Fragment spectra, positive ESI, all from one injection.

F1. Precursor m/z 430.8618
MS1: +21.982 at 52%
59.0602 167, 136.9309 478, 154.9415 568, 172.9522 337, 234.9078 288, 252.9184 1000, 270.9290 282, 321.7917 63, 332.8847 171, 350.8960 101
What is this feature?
Likely inorganic or metal-containing ion. Confidence 0.80. tR 12.7 min. CE 35.

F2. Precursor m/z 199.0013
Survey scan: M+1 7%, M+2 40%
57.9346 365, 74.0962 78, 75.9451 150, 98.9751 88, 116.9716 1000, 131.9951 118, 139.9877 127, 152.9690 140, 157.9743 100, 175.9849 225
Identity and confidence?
Likely inorganic or metal-containing ion. Confidence 0.80. tR 12.8 min. CE 35.

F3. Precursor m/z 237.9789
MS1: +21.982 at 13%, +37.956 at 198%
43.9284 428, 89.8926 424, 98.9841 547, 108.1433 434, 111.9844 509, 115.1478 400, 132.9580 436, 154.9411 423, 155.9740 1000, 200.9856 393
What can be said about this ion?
Likely inorganic or metal-containing ion. Confidence 0.65. tR 12.7 min. CE 35.

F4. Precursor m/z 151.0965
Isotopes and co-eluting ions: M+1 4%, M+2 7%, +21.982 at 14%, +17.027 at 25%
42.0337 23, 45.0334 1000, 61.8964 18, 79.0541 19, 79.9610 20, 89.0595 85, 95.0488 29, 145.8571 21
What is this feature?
Tentatively Triethylene glycol, OCCOCCOCCO (C6H14O4, [M+H]+). Class: Organooxygen compounds. Confidence 0.56. tR 12.7 min. CE 35.
Ranked candidates for C6H14O4 [M+H]+: Triethylene glycol, OCCOCCOCCO (0.56); none of these (0.44)
Peak formulas, by exact mass: 45.0334 C2H5O+; 89.0595 C4H9O2+

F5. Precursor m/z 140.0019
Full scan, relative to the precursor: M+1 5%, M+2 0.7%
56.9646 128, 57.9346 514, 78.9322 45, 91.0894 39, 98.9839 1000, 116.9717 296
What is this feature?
Likely inorganic or metal-containing ion. Confidence 0.80. tR 12.7 min. CE 35.

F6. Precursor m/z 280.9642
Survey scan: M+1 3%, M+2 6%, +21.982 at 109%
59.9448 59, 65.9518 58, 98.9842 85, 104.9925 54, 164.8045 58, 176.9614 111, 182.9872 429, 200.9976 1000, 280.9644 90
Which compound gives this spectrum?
Precursor loses HPO3 to 200.9976, H3PO4 to 182.9872. Candidate ion formulas, none certain: C4H11O8P2S+ (score 0.39, explains 78%). tR 12.7 min. CE 35.

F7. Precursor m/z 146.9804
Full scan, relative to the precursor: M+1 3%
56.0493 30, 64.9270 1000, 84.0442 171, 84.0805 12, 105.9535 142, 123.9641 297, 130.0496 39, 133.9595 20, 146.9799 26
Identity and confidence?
Likely inorganic or metal-containing ion. Confidence 0.80. tR 12.7 min. CE 35.

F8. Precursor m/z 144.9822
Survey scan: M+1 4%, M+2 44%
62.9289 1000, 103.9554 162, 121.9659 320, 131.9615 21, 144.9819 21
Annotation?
Likely inorganic or metal-containing ion. Confidence 0.80. tR 12.7 min. CE 35.

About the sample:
Source: Homo sapiens
MS platform: Thermo Orbitrap Fusion Lumos Tribrid
Material: CAR-T cells
Treatment: rapamycin (mTOR inhibitor)
Method: HILIC positive mode
Health: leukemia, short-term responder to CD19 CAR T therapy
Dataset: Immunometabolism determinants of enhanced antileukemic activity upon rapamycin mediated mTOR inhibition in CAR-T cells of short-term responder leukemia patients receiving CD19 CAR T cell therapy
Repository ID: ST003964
